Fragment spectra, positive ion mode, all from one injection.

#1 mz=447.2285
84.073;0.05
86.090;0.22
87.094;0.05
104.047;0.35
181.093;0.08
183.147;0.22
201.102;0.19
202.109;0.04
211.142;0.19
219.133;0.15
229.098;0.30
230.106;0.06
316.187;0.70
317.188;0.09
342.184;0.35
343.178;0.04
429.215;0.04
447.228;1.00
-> Tentative composition C19H35N4O6S+. Retention time: 2.2 min.
Peak assignments: 181.093: C4H13N4O4+ | 201.102: C12H13N2O+ | 211.142: C11H19N2O2+ | 219.133: C9H19N2O4+ | 229.098: C10H17N2O2S+ | 342.184: C16H28N3O3S+ | 429.215: C19H33N4O5S+ | 447.228: C19H35N4O6S+ (precursor)

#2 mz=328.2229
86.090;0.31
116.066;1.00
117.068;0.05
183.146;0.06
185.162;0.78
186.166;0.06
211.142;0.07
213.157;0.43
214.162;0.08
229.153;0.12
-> Composition C16H30N3O4+; not identified further. This scan alone may not settle the call. Retention time: 2.2 min.

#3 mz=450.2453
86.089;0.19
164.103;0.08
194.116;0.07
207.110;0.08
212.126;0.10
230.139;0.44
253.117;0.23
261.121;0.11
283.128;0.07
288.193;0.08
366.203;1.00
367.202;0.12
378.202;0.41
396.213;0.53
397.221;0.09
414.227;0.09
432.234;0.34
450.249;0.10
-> Neutral losses: H2O to 432.234, 3 H2O to 396.213. Retention time: 2.2 min.

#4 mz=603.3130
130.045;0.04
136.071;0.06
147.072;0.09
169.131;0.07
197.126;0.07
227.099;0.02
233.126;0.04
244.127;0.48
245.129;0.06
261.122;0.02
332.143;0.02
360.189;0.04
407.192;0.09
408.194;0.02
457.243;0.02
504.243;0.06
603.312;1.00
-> Likely CC(C)C(N)C(=O)N1CCCC1C(=O)NC(Cc1ccc(O)cc1)C(=O)N1CCCC1C(=O)NC(CCC(N)=O)C(=O)O or a close isomer (C29H42N6O8, [M+H]+). Class: Polypeptides. Retention time: 2.3 min.
Candidates for C29H42N6O8 [M+H]+, with the chance of each: CC(C)C(N)C(=O)N1CCCC1C(=O)NC(Cc1ccc(O)cc1)C(=O)N1CCCC1C(=O)NC(CCC(N)=O)C(=O)O (77%) | something else (23%)
Peak assignments: 136.071: C3H10N3O3+ | 197.126: C8H15N5O+• | 244.127: C10H18N3O4+ | 261.122: C14H17N2O3+ | 332.143: C13H22N3O7+ | 407.192: C19H27N4O6+ | 504.243: C24H34N5O7+ | 603.312: C29H43N6O8+ (precursor)

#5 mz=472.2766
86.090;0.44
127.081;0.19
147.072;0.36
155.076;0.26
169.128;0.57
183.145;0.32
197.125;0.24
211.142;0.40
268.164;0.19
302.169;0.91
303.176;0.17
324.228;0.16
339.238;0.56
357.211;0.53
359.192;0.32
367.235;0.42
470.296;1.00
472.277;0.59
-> Ion C21H38N5O7+, likely [M+H]+ of C21H37N5O7; structure open. Class: Polypeptides. Retention time: 2.3 min.
Peak assignments: 197.125: C5H17N4O4+ | 211.142: C11H19N2O2+ | 268.164: C13H22N3O3+ | 302.169: C13H24N3O5+ | 324.228: C17H30N3O3+ | 357.211: C16H29N4O5+ | 359.192: C15H27N4O6+ | 367.235: C18H31N4O4+ | 472.277: C21H38N5O7+ (precursor)

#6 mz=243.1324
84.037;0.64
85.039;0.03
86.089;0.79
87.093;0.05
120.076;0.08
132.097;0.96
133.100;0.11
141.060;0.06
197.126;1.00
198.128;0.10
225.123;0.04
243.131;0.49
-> Tentative composition C11H19N2O4+. Much of the strong signal is not assigned to this ion. Retention time: 2.3 min.

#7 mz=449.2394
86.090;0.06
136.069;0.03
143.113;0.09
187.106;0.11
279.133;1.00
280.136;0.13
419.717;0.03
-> Tentative composition C22H33N4O6+. Retention time: 2.3 min.
Peak assignments: 279.133: C14H19N2O4+

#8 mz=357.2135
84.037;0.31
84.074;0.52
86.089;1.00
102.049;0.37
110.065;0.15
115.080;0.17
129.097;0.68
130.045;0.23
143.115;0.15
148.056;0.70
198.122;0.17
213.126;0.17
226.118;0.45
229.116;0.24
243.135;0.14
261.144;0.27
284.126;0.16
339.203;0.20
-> Composition C16H29N4O5+; not identified further. This scan alone may not settle the call. Much of the strong signal is not assigned to this ion. Retention time: 2.3 min.

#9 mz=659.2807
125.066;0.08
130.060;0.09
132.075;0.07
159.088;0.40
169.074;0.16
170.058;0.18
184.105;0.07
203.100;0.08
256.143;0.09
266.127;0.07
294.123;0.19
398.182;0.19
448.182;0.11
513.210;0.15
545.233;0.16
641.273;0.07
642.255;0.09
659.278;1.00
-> [M+H]+ of C29H38N8O10; a weak lead is NC(=O)CCC(NC(=O)C(CC(=O)O)NC(=O)C(Cc1c[nH]c2ccccc12)NC(=O)C1CCCN1C(=O)C(N)CC(N)=O)C(=O)O or something close to it. This scan alone may not settle the call. Retention time: 2.3 min.
Candidates for C29H38N8O10 [M+H]+, with the chance of each: NC(=O)CCC(NC(=O)C(CC(=O)O)NC(=O)C(Cc1c[nH]c2ccccc12)NC(=O)C1CCCN1C(=O)C(N)CC(N)=O)C(=O)O (56%) | something else (44%)
Peak assignments: 130.060: C4H8N3O2+ | 169.074: C11H9N2+ | 184.105: C6H12N6O+• | 256.143: C15H18N3O+ | 294.123: C17H16N3O2+ | 659.278: C29H39N8O10+ (precursor)

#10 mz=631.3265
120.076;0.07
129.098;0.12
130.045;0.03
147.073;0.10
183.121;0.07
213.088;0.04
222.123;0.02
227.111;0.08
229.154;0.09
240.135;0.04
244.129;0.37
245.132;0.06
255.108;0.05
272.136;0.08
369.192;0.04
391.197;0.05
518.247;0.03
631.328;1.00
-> Tentative composition C30H44N7O8+. The selected precursor is its M+1 isotope peak. Retention time: 2.3 min.

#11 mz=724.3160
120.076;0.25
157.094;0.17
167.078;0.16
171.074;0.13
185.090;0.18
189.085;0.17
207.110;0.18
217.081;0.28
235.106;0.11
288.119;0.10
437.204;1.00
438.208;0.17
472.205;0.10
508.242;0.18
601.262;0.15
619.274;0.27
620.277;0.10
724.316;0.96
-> Ion C31H46N7O13+, likely [M+H]+ of C31H45N7O13; structure open. Retention time: 2.4 min.
Candidates for C31H45N7O13 [M+H]+, with the chance of each: CC(NC(=O)C(CCC(=O)O)NC(=O)C(N)CO)C(=O)N1CCCC1C(=O)NC(CO)C(=O)NC(Cc1ccccc1)C(=O)NC(CO)C(=O)O (in silico) (16%) | CC(NC(=O)C(CO)NC(=O)C(N)CCC(=O)O)C(=O)N1CCCC1C(=O)NC(CO)C(=O)NC(Cc1ccccc1)C(=O)NC(CO)C(=O)O (in silico) (4%) | something else (80%)
Peak assignments: 120.076: C3H10N3O2+ | 171.074: C5H9N5O2+• | 217.081: C8H13N2O5+ | 235.106: C12H15N2O3+ | 619.274: C28H39N6O10+ | 724.316: C31H46N7O13+ (precursor)

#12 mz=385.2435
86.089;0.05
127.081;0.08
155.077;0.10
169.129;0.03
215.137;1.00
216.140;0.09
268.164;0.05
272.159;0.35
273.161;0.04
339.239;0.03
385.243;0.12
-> Composition C18H33N4O5+; not identified further. This scan alone may not settle the call. Retention time: 2.4 min.

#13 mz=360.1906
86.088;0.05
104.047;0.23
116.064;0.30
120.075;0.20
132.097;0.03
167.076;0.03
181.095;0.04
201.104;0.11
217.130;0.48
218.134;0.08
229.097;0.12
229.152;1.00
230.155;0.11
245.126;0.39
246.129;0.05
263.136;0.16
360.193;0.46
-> Composition C19H26N3O4+; not identified further. This scan alone may not settle the call. Much of the strong signal is not assigned to this ion. Retention time: 2.4 min.

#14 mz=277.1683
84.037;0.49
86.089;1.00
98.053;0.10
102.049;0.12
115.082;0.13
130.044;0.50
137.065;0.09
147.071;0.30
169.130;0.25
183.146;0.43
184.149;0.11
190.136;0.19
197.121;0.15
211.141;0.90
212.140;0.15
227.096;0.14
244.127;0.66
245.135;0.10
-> Tentative composition C19H21N2+. This scan alone may not settle the call. Much of the strong signal is not assigned to this ion. Retention time: 2.4 min.

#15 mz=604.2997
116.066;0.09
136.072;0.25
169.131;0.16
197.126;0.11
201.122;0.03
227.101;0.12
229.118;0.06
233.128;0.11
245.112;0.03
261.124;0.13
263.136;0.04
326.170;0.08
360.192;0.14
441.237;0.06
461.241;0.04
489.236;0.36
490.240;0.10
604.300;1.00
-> Likely beta-casochemotide-1, CC(C)C(NC(=O)C1CCCN1C(=O)C(N)Cc1ccc(O)cc1)C(=O)NC(CCC(=O)O)C(=O)N1CCCC1C(=O)O or a close isomer (C29H41N5O9, [M+H]+). Class: Polypeptides. Retention time: 2.4 min.
Candidates for C29H41N5O9 [M+H]+, with the chance of each: beta-casochemotide-1, CC(C)C(NC(=O)C1CCCN1C(=O)C(N)Cc1ccc(O)cc1)C(=O)NC(CCC(=O)O)C(=O)N1CCCC1C(=O)O (72%) | something else (28%)
Peak assignments: 136.072: C3H10N3O3+ | 197.126: C8H15N5O+• | 201.122: C9H17N2O3+ | 227.101: C10H15N2O4+ | 229.118: C10H17N2O4+ | 233.128: C13H17N2O2+ | 245.112: C10H17N2O5+ | 261.124: C14H17N2O3+ | 326.170: C15H24N3O5+ | 441.237: C25H33N2O5+ | 604.300: C29H42N5O9+ (precursor)

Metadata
Source given for the study: Homo sapiens
Mass spectrometer: maXis
Strain: Staphylococcus epidermidis NIHLM070
Method: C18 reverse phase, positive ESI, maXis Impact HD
Medium: tryptic soy broth
Material: culture supernatant
Extract: SPE, 100% methanol elution
Setting: aerobic
Title: HMP cultures full set
